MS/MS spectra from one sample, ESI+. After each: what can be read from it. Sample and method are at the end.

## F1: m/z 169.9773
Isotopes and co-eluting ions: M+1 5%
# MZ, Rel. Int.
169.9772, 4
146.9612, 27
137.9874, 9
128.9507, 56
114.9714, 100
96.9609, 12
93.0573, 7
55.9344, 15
Likely inorganic or metal-containing ion. Confidence 0.80. Retention 19.9 min. CE 25.

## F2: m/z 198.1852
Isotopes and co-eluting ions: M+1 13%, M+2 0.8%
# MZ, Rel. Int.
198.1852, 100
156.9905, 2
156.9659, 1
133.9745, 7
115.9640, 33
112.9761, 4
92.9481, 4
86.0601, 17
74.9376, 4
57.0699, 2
Tentative composition C12H24NO+. Retention 20.0 min. CE 25.

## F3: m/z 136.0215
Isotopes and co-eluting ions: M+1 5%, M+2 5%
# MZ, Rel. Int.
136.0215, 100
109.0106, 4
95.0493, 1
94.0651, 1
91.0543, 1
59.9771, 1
The ion is C7H6NS+. Retention 20.0 min. CE 25.

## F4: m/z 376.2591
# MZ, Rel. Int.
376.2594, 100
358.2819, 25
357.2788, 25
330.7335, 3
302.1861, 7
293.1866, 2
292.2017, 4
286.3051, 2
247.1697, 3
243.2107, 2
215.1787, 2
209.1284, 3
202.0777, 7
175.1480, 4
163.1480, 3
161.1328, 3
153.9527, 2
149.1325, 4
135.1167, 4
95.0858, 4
Tentative composition C21H34N3O3+. This spectrum alone may not be enough to confirm it. The spectrum may be mixed. Retention 20.1 min. CE 25.

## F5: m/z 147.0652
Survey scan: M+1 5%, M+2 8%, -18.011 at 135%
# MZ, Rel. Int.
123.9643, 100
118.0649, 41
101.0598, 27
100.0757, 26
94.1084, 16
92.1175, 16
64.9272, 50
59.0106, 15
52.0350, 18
The ion is C6H11O4+. Some main peaks are unassigned, so the spectrum may be mixed. Retention 20.2 min. CE 25.

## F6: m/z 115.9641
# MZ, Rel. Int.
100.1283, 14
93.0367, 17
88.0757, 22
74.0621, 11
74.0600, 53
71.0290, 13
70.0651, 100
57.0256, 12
Unknown. Retention 20.2 min. CE 25.

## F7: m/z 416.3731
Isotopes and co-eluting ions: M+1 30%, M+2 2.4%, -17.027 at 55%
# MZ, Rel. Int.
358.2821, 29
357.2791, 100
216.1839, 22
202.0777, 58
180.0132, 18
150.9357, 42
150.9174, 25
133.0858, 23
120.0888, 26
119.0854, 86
Tentative composition C24H50NO4+. This scan alone may not settle the call. Some main peaks are unassigned, so the spectrum may be mixed. Retention 20.2 min. CE 25.

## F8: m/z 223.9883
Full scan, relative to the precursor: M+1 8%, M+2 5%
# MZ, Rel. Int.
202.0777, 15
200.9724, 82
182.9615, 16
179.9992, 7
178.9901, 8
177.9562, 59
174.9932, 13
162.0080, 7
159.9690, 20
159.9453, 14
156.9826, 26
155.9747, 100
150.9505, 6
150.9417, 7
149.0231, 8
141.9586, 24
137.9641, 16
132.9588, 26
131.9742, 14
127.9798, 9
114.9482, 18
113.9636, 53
Likely inorganic or metal-containing ion. Confidence 0.80. Retention 20.2 min. CE 25.

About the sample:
Organism: Homo sapiens
Instrument: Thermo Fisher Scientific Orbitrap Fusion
Sample: extract: methanol; material: infant stool; clinical group: maternal vitamin D sufficient (25-D >45 ng/mL); sample source: Infant Stool MS Ionization; vitamin d status: High
Dataset: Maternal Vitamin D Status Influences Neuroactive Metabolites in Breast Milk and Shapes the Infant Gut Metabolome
